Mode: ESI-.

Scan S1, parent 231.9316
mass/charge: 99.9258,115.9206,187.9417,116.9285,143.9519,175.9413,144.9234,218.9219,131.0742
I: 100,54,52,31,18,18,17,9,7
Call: Likely inorganic or metal-containing ion. Elutes at 335 s. Collision energy 57.

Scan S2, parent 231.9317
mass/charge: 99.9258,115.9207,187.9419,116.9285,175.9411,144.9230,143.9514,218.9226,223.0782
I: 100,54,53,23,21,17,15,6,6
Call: Likely inorganic or metal-containing ion. Elutes at 339 s. Collision energy 57.

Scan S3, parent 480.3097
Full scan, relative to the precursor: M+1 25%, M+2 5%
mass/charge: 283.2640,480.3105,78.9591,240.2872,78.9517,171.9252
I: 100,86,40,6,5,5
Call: Likely the lipid LPE 18:0 (C23H48NO7P, [M-H]-). Elutes at 344 s. Collision energy 57.
Peak assignments: m/z 78.9591 O3P-; m/z 283.2640 C18H35O2-; m/z 480.3105 C23H47NO7P- precursor

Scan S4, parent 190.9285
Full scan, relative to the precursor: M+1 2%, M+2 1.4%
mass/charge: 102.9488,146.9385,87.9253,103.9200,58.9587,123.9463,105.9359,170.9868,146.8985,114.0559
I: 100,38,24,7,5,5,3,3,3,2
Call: Likely inorganic or metal-containing ion. Elutes at 344 s. Collision energy 57.

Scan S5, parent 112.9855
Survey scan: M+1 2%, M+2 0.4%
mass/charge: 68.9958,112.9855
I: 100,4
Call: Tentatively Trifluoroacetic acid, O=C(O)C(F)(F)F (C2HF3O2, [M-H]-). Class: Carboxylic acids and derivatives. This scan alone may not settle the call. Elutes at 339 s. Collision energy 57.
Peak assignments: m/z 68.9958 CF3-; m/z 112.9855 C2F3O2- precursor
Candidates for C2HF3O2 [M-H]-, with the chance of each: Trifluoroacetic acid, O=C(O)C(F)(F)F: 0.51; 2,2-difluoro-2-hydroxyacetyl fluoride, O=C(F)C(O)(F)F: 0.08; 3,3,4-trifluorodioxetane, FC1OOC1(F)F: 0.03; other: 0.38

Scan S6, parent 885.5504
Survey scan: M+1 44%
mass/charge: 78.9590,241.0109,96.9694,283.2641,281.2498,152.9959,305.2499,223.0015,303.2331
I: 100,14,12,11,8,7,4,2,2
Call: Likely the lipid PI 38:4 (C47H83O13P, [M-H]-). Elutes at 341 s. Collision energy 57.
Peak assignments: m/z 78.9590 O3P-; m/z 96.9694 H2O4P-; m/z 152.9959 C3H6O5P-; m/z 241.0109 C6H10O8P-; m/z 283.2641 C18H35O2-

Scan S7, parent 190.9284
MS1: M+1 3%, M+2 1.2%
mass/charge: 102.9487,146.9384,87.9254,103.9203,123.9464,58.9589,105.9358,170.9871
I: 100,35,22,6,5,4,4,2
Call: Likely inorganic or metal-containing ion. Elutes at 339 s. Collision energy 57.

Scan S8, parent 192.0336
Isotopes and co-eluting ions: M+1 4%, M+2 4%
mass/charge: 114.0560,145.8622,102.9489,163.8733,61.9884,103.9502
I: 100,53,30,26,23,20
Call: Composition C6H10NO4S-; not identified further. Much of the strong signal is not assigned to this ion. Elutes at 333 s. Collision energy 57.

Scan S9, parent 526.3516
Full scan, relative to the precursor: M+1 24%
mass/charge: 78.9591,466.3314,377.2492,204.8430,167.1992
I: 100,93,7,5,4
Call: A weak lead: LPC O-16:0, C24H52NO6P, [M+HCOO]-. Elutes at 335 s. Collision energy 57.
Peak assignments: m/z 78.9591 O3P-; m/z 466.3314 C23H49NO6P-

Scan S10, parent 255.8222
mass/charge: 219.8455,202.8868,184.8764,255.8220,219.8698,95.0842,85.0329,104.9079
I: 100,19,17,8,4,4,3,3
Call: Likely inorganic or metal-containing ion. Elutes at 336 s. Collision energy 57.

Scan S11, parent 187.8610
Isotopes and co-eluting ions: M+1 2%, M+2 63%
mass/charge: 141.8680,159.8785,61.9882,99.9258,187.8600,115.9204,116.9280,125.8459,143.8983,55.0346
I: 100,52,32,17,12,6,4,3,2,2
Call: Likely inorganic or metal-containing ion. Elutes at 340 s. Collision energy 57.

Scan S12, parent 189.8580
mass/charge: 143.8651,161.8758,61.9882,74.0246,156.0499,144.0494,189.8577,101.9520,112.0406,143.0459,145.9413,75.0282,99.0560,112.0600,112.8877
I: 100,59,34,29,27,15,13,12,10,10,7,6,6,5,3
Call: Unknown. The spectrum may be mixed. Elutes at 332 s. Collision energy 57.

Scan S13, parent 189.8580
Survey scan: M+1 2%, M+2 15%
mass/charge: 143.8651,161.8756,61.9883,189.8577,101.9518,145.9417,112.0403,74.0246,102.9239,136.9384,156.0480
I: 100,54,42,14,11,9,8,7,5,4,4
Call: Unknown. Elutes at 336 s. Collision energy 57.

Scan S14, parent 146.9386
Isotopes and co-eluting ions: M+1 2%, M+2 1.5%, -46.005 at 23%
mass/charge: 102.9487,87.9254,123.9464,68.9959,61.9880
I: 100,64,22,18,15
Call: Likely iron adduct ion: FeC2H3O4-. Elutes at 340 s. Collision energy 57.

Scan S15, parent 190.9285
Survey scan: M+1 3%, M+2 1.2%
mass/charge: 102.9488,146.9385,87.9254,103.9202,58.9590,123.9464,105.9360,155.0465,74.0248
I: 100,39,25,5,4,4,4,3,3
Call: Likely inorganic or metal-containing ion. Elutes at 335 s. Collision energy 57.

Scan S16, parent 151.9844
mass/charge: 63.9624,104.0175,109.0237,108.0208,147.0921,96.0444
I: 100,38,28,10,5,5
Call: Likely formula C3H7NO2S2 ([M-H]-, ion C3H6NO2S2-). The spectrum may be mixed. Elutes at 339 s. Collision energy 57.
Peak assignments: m/z 104.0175 C3H6NOS-
Candidates for C3H7NO2S2 [M-H]-, with the chance of each: dimethylamino(sulfanylidene)methanesulfinic acid, CN(C)C(=S)S(=O)O: 0.41; other: 0.59

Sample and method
Organism or sample type: Homo sapiens
Acquired on: Thermo Q Exactive HF hybrid Orbitrap
This injection: material: A549 cells; time: 4 days; treatment: mock infection (DMEM only); strain: A549; genotype: Human
Dataset: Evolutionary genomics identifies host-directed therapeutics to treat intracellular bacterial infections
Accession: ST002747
